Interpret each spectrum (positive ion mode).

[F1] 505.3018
70.0693 -- 2178;
86.1018 -- 750;
136.0841 -- 2023;
183.1605 -- 240;
229.1688 -- 10000 C15H21N2+;
230.1721 -- 1067;
249.1752 -- 470;
277.1721 -- 274
Interpretation: Best ion formula, uncertain: C26H41N4O6+. This scan alone may not settle the call. Confidence 0.87. Retention time: 248 s.

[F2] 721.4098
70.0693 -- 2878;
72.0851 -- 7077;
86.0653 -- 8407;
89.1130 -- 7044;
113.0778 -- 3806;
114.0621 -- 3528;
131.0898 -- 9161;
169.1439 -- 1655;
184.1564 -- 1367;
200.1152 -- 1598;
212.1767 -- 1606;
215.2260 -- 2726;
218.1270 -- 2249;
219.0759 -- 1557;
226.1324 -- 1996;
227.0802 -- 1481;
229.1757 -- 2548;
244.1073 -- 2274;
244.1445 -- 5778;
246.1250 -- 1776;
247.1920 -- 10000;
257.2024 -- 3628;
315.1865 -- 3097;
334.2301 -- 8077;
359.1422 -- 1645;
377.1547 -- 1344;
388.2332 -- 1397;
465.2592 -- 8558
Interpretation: Small ions: 169.1439 C8H17N4+. No confident formula. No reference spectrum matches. Retention time: 249 s.

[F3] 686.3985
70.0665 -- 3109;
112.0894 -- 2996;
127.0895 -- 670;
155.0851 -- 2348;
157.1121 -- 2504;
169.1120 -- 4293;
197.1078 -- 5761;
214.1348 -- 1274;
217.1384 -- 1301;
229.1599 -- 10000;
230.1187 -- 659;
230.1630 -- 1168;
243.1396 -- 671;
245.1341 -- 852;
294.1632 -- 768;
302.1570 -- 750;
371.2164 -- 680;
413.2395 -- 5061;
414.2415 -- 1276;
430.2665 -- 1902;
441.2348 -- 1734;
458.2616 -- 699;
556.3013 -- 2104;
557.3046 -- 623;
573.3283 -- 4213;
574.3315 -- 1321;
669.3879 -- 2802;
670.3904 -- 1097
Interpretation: Best ion formula, uncertain: C33H52N9O7+. This scan alone may not settle the call. Retention time: 253 s.

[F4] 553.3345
70.0652 -- 1599 C4H8N+;
86.0965 -- 659 C5H12N+;
126.0551 -- 362;
155.1183 -- 430 C8H15N2O+;
183.1133 -- 327;
195.1136 -- 214;
200.1397 -- 1838 C9H18N3O2+;
228.1353 -- 367;
229.1551 -- 5815 C11H21N2O3+;
230.1586 -- 617;
244.1297 -- 398;
325.1879 -- 525;
326.2080 -- 10000;
327.2112 -- 1497;
553.3347 -- 1199 C26H45N6O7+ precursor
Interpretation: [M+H]+ of C26H44N6O7; a weak lead is CCC(C)C(NC(=O)C(N)CC(N)=O)C(=O)N1CCCC1C(=O)N1CCCC1C(=O)NC(CC(C)C)C(=O)O or something close to it. Confidence 0.53. Retention time: 257 s.
Candidates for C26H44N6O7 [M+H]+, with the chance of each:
- CCC(C)C(NC(=O)C(N)CC(N)=O)C(=O)N1CCCC1C(=O)N1CCCC1C(=O)NC(CC(C)C)C(=O)O 0.30
- CCC(C)C(NC(=O)C1CCCN1C(=O)C1CCCN1C(=O)C(NC(=O)C(N)CC(N)=O)C(C)CC)C(=O)O (in silico) 0.10
- something else 0.60

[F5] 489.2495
70.0684 -- 908;
104.0580 -- 238;
120.0866 -- 1432;
154.0812 -- 291;
217.1442 -- 501 C12H17N4+;
245.1404 -- 10000;
246.1440 -- 1356
Interpretation: Composition C28H33N4O4+; not identified further. This scan alone may not settle the call. Confidence 0.94. Retention time: 250 s.
Candidates, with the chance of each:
- cyclo(L-Phe-D-Pro), O=C1NC(Cc2ccccc2)C(=O)N2CCCC12 as [2M+H]+ 0.30
- Cyclo(Pro-Phe-Pro-Phe), O=C1NC(Cc2ccccc2)C(=O)N2CCCC2C(=O)NC(Cc2ccccc2)C(=O)N2CCCC12 as [M+H]+ 0.04
- something else 0.66

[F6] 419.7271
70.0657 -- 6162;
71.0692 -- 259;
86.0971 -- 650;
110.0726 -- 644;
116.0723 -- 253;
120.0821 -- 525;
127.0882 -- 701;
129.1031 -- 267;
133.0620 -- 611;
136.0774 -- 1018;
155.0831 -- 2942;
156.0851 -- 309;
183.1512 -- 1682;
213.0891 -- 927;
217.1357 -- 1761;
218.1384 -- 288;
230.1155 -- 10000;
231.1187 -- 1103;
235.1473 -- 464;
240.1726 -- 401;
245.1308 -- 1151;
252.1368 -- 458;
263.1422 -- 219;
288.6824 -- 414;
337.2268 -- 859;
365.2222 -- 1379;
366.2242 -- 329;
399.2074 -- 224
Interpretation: Small ions: 86.0971 C5H12N+, 70.0657 C4H8N+. Possible markers: 70.0657 (proline immonium). No confident formula. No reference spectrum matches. Retention time: 254 s.

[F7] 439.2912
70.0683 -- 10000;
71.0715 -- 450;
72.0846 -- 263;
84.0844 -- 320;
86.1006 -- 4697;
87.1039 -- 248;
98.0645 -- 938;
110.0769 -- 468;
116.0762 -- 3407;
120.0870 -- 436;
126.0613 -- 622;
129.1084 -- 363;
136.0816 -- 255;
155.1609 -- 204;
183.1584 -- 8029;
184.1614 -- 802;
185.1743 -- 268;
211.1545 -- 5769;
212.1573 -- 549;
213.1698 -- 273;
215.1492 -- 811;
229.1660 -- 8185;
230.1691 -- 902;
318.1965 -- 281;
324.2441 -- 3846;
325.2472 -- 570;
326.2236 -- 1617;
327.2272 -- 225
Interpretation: Composition C22H39N4O5+; not identified further. This scan alone may not settle the call. Retention time: 250 s.

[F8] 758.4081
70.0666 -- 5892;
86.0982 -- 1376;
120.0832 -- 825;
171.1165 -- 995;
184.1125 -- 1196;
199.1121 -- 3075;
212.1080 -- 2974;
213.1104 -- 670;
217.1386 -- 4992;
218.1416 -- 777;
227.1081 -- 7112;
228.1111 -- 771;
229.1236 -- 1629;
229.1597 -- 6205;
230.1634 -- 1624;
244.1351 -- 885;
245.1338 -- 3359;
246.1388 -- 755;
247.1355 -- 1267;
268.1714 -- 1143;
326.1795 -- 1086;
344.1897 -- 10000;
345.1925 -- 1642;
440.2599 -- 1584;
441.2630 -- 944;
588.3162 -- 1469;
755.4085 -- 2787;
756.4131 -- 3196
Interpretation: Best ion formula, uncertain: C35H57N7NaO10+. Another ion of the same compound would help confirm this. Retention time: 253 s.

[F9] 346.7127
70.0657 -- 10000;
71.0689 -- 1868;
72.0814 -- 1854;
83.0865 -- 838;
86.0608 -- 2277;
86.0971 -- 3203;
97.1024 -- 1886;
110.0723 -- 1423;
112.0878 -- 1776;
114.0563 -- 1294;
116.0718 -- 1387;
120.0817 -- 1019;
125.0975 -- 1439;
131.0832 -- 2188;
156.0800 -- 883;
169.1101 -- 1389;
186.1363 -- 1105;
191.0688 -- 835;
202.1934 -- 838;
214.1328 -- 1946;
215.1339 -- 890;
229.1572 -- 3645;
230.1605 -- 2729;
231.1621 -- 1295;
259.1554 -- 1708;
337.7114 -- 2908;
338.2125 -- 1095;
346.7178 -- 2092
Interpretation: Small ions: 72.0814 C4H10N+, 70.0657 C4H8N+. Possible markers: 70.0657 (proline immonium). No confident formula. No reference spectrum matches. Retention time: 255 s.

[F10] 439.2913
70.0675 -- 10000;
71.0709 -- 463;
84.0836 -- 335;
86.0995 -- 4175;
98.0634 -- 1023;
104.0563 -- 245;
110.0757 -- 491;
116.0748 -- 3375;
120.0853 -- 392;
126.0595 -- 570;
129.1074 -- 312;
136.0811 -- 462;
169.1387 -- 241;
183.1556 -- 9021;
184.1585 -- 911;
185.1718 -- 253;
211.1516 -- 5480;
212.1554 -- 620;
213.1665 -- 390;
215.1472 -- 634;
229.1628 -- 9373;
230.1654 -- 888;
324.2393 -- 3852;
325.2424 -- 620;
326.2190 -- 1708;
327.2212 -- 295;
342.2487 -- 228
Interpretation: Composition C22H39N4O5+; not identified further. This scan alone may not settle the call. Much of the strong signal is not assigned to this ion. Retention time: 252 s.

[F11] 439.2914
70.0693 -- 10000;
71.0727 -- 430;
72.0853 -- 605;
84.0863 -- 265;
86.1018 -- 5024;
98.0665 -- 1015;
110.0782 -- 545;
116.0777 -- 3721;
120.0883 -- 231;
126.0633 -- 470;
129.1103 -- 449;
183.1606 -- 8791;
184.1643 -- 864;
185.1765 -- 258;
211.1573 -- 6682;
212.1599 -- 693;
213.1734 -- 273;
215.1518 -- 346;
228.1494 -- 381;
229.1690 -- 9083 C15H21N2+;
230.1720 -- 795;
324.2486 -- 3666 C14H34N3O5+;
325.2524 -- 600;
326.2277 -- 2698;
327.2309 -- 332
Interpretation: Ion C22H39N4O5+, likely [M+H]+ of C22H38N4O5; structure open. Likely class: Polypeptides. This scan alone may not settle the call. Confidence 0.93. Retention time: 249 s.
Candidates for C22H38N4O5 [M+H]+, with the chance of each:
- CC(C)CC(N)C(=O)N1CCCC1C(=O)N1CCCC1C(=O)NC(CC(C)C)C(=O)O 0.04
- CCC(C)C(NC(=O)C1CCCN1C(=O)C1CCCN1C(=O)C(N)CC(C)C)C(=O)O (in silico) 0.04
- CCC(C)C(N)C(=O)N1CCCC1C(=O)N1CCCC1C(=O)NC(C(=O)O)C(C)CC (in silico) 0.03
- something else 0.89

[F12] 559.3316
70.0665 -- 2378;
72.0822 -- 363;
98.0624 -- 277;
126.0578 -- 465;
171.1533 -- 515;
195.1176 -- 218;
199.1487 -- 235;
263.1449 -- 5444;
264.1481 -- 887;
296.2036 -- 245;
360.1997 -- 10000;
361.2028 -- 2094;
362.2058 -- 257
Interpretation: [M+H]+ of C29H43N5O6; a weak lead is CC(C)C(N)C(=O)NC(C(=O)N1CCCC1C(=O)N1CCCC1C(=O)NC(Cc1ccccc1)C(=O)O)C(C)C or something close to it. The selected precursor is its M+1 isotope peak. Confidence 0.66. Retention time: 253 s.

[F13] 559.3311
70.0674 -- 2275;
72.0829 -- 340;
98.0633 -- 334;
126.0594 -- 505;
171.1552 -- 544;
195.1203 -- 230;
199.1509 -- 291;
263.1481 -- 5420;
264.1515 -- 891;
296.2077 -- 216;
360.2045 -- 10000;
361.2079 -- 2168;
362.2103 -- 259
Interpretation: [M+H]+ of C29H43N5O6; a weak lead is CC(C)C(N)C(=O)NC(C(=O)N1CCCC1C(=O)N1CCCC1C(=O)NC(Cc1ccccc1)C(=O)O)C(C)C or something close to it. The selected precursor is its M+1 isotope peak. Confidence 0.61. Retention time: 252 s.

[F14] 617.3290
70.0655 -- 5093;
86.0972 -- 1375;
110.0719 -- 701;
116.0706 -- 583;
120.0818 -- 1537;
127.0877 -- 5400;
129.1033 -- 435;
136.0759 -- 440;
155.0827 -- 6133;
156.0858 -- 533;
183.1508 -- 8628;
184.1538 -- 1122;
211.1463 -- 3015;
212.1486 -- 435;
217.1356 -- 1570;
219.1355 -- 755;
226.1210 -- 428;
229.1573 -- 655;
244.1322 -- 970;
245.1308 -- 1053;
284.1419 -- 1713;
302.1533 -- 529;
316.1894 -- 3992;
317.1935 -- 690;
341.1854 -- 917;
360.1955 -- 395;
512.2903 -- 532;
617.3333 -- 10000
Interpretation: Small ions: 136.0759 C8H10NO+, 116.0706 C5H10NO2+, 70.0655 C4H8N+. Possible markers: 70.0655 (proline immonium). No confident formula. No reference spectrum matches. Retention time: 255 s.

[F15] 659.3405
70.0693 -- 3948;
72.0854 -- 313;
84.0860 -- 762;
86.1017 -- 446;
120.0884 -- 891;
129.1102 -- 338;
133.0692 -- 373;
141.1113 -- 337;
143.1268 -- 317;
155.0903 -- 700;
169.1082 -- 706 C7H13N4O+;
171.1237 -- 595 C7H15N4O+;
183.1609 -- 520;
194.1403 -- 318;
211.1572 -- 386;
217.1466 -- 3440 C14H19NO+•;
218.1499 -- 623;
227.1195 -- 338;
229.1694 -- 1654 C15H21N2+;
245.1286 -- 10000 C14H17N2O2+;
246.1324 -- 987;
268.1827 -- 374;
314.1902 -- 432;
415.2601 -- 611;
461.2673 -- 353;
489.2646 -- 1516;
490.2684 -- 523;
657.3573 -- 915
Interpretation: [M+H]+ of C32H46N6O9; a weak lead is CC(NC(=O)C(N)C(C)C)C(=O)N1CCCC1C(=O)NC(Cc1ccccc1)C(=O)N1CCCC1C(=O)NC(CCC(=O)O)C(=O)O or something close to it. This scan alone may not settle the call. Confidence 0.65. Retention time: 249 s.
Candidates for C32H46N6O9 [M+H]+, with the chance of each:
- CC(NC(=O)C(N)C(C)C)C(=O)N1CCCC1C(=O)NC(Cc1ccccc1)C(=O)N1CCCC1C(=O)NC(CCC(=O)O)C(=O)O 0.65
- something else 0.35

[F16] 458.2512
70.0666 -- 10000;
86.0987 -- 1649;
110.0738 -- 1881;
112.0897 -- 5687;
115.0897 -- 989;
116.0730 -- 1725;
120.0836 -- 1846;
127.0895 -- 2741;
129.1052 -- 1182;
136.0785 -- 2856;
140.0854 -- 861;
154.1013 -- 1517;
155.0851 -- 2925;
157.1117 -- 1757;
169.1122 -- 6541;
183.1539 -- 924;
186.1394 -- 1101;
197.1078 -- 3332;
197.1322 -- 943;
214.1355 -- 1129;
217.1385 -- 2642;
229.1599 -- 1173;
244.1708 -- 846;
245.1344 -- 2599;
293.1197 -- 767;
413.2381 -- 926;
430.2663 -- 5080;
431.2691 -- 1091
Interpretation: Best ion formula, uncertain: C22H32N7O4+. This scan alone may not settle the call. Retention time: 253 s.

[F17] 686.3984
70.0683 -- 3321;
86.1006 -- 738;
112.0923 -- 2936;
155.0891 -- 2157;
157.1161 -- 2338;
169.1165 -- 4252;
197.1131 -- 5456 C6H17N2O5+;
214.1403 -- 1158 C7H16N7O+;
215.1489 -- 956;
217.1441 -- 1361;
229.1658 -- 10000 C10H21N4O2+;
230.1247 -- 2529 C8H16N5O3+;
230.1693 -- 1087;
243.1457 -- 2754 C10H19N4O3+;
245.1407 -- 950;
294.1705 -- 728;
302.1649 -- 768 C20H20N3+;
371.2256 -- 707 C12H31N6O7+;
413.2498 -- 4836 C18H33N6O5+;
414.2526 -- 1179;
430.2771 -- 1700;
441.2462 -- 1471;
556.3156 -- 1889 C30H38N9O2+;
573.3428 -- 3982 C32H43N7O3+•;
574.3457 -- 1237;
669.4040 -- 2617;
670.4075 -- 1024;
684.4251 -- 1329
Interpretation: Ion C33H52N9O7+, likely [M+H]+ of C33H51N9O7; structure open. This scan alone may not settle the call. Confidence 0.83. Retention time: 250 s.
Candidates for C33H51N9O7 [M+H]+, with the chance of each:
- CCC(C)C(NC(=O)C1CCCN1C(=O)C(Cc1ccccc1)NC(=O)C1CCCN1C(=O)CNC(=O)C(N)CCCNC(=N)N)C(=O)O 0.38
- something else 0.62

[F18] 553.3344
70.0652 -- 1947 C4H8N+;
86.0967 -- 759 C5H12N+;
98.0601 -- 276;
126.0556 -- 442 C6H8NO2+;
141.1026 -- 317;
155.1185 -- 521 C8H15N2O+;
183.1136 -- 466;
195.1139 -- 234;
200.1401 -- 2268;
228.1350 -- 414;
229.1555 -- 7158;
230.1586 -- 797;
325.1873 -- 416 C15H25N4O4+;
326.2079 -- 10000;
327.2114 -- 1653;
553.3348 -- 1139 C26H45N6O7+ precursor
Interpretation: [M+H]+ of C26H44N6O7; a weak lead is CCC(C)C(NC(=O)C(N)CC(N)=O)C(=O)N1CCCC1C(=O)N1CCCC1C(=O)NC(CC(C)C)C(=O)O or something close to it. Likely class: Polypeptides. Confidence 0.53. Retention time: 255 s.
Candidates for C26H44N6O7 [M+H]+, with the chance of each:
- CCC(C)C(NC(=O)C(N)CC(N)=O)C(=O)N1CCCC1C(=O)N1CCCC1C(=O)NC(CC(C)C)C(=O)O 0.30
- CCC(C)C(NC(=O)C1CCCN1C(=O)C1CCCN1C(=O)C(NC(=O)C(N)CC(N)=O)C(C)CC)C(=O)O (in silico) 0.10
- something else 0.60

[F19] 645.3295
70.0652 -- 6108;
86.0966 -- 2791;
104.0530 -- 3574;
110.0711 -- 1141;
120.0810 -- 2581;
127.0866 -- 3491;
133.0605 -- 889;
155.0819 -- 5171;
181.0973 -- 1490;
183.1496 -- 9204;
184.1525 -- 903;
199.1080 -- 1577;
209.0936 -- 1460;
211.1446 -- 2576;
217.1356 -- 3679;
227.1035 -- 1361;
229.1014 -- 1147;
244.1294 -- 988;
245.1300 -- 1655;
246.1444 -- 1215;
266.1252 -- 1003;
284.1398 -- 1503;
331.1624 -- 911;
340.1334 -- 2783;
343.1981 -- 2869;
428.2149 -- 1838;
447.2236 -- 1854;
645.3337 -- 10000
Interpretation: Small ions: 127.0866 C6H11N2O+, 120.0810 C8H10N+, 110.0711 C5H8N3+, 86.0966 C5H12N+, 70.0652 C4H8N+. Possible markers: 120.0810 (phenylalanine immonium), 86.0966 (leucine or isoleucine immonium), 70.0652 (proline immonium). No confident formula. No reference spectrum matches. Retention time: 257 s.

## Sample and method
Source: Burkholderia
Instrument: impact
Time: 48 h
Medium: LB
Extract: solid-phase extraction
Title: Burkholderia trimethoprim LB
MassIVE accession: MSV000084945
